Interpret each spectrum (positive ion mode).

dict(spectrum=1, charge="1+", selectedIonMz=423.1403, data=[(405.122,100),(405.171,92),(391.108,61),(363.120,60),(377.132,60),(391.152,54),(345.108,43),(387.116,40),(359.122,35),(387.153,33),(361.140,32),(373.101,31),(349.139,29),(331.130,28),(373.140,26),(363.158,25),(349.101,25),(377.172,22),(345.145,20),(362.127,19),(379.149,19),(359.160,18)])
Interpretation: Losses from the precursor: CO2 to 379.149, CH2O2 + H2O to 359.122, C2H2O3 to 349.139. No confident formula. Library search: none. Eluted at 2.6 min.

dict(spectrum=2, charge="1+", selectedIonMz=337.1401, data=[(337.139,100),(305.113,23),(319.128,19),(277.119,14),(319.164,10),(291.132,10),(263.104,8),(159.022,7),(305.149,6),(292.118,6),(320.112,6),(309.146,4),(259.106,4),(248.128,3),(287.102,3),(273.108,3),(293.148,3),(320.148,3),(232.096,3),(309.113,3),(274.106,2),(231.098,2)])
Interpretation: Losses from the precursor: H2O to 319.128, CH4O to 305.113, CH3NO to 292.118, C2H4O2 to 277.119. Tentative composition C16H21N2O6+. Eluted at 3.4 min.

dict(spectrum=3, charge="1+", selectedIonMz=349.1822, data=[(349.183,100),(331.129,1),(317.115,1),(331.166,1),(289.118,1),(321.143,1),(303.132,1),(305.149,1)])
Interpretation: The ion is C14H30NaO8+. Another ion of the same compound would help confirm this. Eluted at 3.0 min.

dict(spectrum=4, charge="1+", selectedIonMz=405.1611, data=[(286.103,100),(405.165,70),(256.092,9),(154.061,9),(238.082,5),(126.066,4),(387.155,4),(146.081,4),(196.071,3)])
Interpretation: Low-mass fragments fit 154.061 C6H8N3O2+. Ranked ion formulas (unconfirmed): C15H25N4O9+ (76% of fragment height). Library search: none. Eluted at 2.7 min.

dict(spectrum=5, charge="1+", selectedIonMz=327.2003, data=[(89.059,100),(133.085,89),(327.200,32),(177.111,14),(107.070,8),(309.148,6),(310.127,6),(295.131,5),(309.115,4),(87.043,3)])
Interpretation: Likely heptaethylene glycol, OCCOCCOCCOCCOCCOCCOCCO (C14H30O8, [M+H]+). (p = 0.85). Eluted at 3.0 min.
Ranked candidates for C14H30O8 [M+H]+: heptaethylene glycol, OCCOCCOCCOCCOCCOCCOCCO, p=85% | other, p=15%

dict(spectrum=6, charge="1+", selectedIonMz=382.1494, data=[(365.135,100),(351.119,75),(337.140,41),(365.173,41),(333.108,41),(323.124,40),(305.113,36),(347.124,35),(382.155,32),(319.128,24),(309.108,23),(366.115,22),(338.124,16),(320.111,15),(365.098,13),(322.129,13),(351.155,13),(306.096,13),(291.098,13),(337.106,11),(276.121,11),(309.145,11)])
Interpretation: Likely metal adduct ion. (p = 0.73). Eluted at 2.6 min.

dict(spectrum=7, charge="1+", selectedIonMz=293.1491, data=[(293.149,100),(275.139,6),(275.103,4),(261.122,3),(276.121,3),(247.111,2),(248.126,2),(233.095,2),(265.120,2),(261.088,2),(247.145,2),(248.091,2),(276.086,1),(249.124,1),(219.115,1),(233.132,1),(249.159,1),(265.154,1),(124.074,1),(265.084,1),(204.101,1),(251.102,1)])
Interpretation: Losses from the precursor: NH3 to 276.121, H2O to 275.139, CH4O to 261.122, CH3NO to 248.126. The ion is C15H21N2O4+. A better scan would help confirm this. Eluted at 2.9 min.

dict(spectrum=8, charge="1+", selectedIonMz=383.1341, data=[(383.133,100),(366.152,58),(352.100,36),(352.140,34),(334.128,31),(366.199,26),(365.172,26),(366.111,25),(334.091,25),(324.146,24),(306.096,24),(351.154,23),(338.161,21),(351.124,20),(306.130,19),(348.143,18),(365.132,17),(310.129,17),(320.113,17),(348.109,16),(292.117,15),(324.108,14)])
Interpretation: Likely metal adduct ion. (p = 0.54). Eluted at 3.4 min.

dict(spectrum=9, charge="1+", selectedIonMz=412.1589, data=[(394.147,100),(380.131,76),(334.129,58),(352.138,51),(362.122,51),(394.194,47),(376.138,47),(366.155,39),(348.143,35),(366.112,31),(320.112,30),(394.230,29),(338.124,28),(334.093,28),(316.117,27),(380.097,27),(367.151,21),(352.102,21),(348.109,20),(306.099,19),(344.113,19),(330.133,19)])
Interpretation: Losses from the precursor: H2O to 394.147, CH4O to 380.131, C2H4O2 to 352.138, CH2O2 + H2O to 348.143. Tentative composition C19H26NO9+. A better scan would help confirm this. Eluted at 3.3 min.

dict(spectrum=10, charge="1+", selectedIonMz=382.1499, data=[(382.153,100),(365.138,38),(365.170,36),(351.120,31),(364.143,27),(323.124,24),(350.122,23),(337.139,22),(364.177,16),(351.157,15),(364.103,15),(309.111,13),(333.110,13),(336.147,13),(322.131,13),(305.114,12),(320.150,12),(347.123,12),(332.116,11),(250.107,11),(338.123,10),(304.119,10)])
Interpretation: Likely metal adduct ion. A better scan would help confirm this. (p = 0.71). Eluted at 3.1 min.

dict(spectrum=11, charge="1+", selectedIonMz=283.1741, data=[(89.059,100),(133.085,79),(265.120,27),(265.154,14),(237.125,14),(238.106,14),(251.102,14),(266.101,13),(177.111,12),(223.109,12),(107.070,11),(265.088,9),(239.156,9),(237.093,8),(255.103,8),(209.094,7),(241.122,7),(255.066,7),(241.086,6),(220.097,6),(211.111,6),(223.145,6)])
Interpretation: Low-mass fragments fit 133.085 C6H13O3+, 107.070 C4H11O3+, 89.059 C4H9O2+. Commonly read as 133.085 (polyethylene glycol unit), 89.059 (polyethylene glycol unit), though other structures fit. Ranked ion formulas (unconfirmed): C12H27O7+ (33% of fragment height). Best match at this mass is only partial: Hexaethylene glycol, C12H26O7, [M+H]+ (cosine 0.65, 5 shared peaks). Eluted at 2.7 min.

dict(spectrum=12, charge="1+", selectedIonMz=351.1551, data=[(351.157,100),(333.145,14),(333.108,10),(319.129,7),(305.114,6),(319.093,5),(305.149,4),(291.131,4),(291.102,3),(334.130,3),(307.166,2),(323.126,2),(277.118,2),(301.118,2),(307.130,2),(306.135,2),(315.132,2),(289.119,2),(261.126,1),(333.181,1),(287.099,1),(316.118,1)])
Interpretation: Losses from the precursor: CH2O2 to 305.149. Tentative composition C20H24NaO4+. A better scan would help confirm this. (p = 0.73). Eluted at 2.6 min.

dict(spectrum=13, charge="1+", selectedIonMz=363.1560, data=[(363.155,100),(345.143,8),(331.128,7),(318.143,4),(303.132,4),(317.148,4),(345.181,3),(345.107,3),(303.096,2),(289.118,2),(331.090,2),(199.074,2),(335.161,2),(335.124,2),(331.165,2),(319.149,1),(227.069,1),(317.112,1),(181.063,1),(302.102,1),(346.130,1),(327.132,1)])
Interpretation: Losses from the precursor: H2O to 345.143, CO to 335.161, C2H4 to 335.124, CH4O to 331.128. Tentative composition C19H19N6O2+. A better scan would help confirm this. (p = 0.70). Eluted at 3.2 min.

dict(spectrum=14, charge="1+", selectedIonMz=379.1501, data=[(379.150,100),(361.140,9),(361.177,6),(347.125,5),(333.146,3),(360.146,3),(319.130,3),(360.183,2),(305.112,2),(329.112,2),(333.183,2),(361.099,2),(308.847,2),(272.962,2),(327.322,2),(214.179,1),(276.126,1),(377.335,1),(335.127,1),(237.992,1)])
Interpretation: Tentative composition C21H24NaO5+. A better scan would help confirm this. Eluted at 3.1 min.

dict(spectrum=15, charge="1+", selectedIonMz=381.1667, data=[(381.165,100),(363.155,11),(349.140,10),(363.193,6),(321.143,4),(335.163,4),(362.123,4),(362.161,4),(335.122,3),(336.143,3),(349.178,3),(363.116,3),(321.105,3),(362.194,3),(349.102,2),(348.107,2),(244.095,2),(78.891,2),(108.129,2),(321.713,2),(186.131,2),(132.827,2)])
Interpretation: Losses from the precursor: H2O to 363.155, CH4O to 349.140, CH3NO to 336.143. No confident formula. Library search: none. Eluted at 3.4 min.

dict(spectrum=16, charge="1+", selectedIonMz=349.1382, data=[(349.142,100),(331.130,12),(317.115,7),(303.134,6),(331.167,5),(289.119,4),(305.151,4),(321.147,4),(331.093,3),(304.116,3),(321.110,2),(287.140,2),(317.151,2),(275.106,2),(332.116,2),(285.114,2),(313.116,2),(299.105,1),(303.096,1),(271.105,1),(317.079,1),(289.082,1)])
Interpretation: Losses from the precursor: 2 H2O to 313.116, CH3NO to 304.116, C2H6O to 303.096. No confident formula. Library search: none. Eluted at 2.8 min.

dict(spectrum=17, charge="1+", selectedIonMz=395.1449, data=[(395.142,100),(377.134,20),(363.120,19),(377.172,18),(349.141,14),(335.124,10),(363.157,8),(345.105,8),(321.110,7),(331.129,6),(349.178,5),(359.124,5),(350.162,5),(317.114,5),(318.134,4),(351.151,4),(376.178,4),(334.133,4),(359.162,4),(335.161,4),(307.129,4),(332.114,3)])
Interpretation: Losses from the precursor: H2O to 377.134, 2 H2O to 359.124, CH2O2 + H2O to 331.129. Tentative composition C21H24NaO6+. A better scan would help confirm this. Eluted at 3.0 min.

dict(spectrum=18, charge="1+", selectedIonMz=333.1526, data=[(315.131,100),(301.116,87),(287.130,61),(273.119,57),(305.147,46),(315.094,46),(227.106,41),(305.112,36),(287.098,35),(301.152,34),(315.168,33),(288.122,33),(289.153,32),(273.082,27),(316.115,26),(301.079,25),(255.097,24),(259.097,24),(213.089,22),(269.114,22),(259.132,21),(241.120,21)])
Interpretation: Likely calcium adduct ion: CaC13H29N2O3S+. (p = 0.63). Eluted at 3.4 min.

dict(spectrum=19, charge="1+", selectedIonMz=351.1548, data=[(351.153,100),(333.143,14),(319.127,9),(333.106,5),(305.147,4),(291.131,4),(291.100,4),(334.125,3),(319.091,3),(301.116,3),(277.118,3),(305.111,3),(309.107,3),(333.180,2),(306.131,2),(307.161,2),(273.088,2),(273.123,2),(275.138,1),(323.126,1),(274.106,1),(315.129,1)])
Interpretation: Losses from the precursor: H2O to 333.143, CH4O to 319.127, C3H6 to 309.107. Tentative composition C17H23N2O6+. (p = 0.75). Eluted at 3.0 min.

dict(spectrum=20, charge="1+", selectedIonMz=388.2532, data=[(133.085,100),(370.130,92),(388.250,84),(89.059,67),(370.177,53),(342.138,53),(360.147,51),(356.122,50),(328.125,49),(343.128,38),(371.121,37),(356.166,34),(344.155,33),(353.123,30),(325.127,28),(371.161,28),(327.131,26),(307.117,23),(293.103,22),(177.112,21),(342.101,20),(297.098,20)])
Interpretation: Tentatively Octaethylene glycol, OCCOCCOCCOCCOCCOCCOCCOCCO (C16H34O9, [M+NH4]+). Eluted at 3.3 min.

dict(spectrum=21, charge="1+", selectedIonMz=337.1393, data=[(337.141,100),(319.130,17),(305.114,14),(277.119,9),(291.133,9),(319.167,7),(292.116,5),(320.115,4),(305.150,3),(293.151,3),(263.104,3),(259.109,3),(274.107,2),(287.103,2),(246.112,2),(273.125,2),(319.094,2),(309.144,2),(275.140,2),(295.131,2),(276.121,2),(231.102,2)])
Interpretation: Losses from the precursor: CO to 309.144, CH2O2 to 291.133, C2H4O2 to 277.119. Ranked ion formulas (unconfirmed): C14H26O7P+ (58% of fragment height); C19H22NaO4+ (61% of fragment height). Top candidate: [M+H]+ of C14H25O7P. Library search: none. Eluted at 3.0 min.

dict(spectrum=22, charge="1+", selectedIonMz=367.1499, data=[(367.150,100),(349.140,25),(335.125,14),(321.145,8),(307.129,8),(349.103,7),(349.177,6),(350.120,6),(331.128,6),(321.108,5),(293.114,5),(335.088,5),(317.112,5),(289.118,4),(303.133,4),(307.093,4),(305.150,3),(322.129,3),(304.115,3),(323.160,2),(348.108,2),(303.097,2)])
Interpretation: Losses from the precursor: 2 H2O to 331.128, CH2O2 to 321.145, C2H4O2 to 307.129, CH2O2 + H2O to 303.133. Ranked ion formulas (unconfirmed): C15H28O8P+ (73% of fragment height). Top candidate: [M+H]+ of C15H27O8P. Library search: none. Eluted at 2.6 min.

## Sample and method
Source given for the study: environmental samples
Mass spectrometer: Q Exactive
Setting: Station M, Pacific, deep water (>500 m)
Material: deep seawater dissolved organic matter
Dataset: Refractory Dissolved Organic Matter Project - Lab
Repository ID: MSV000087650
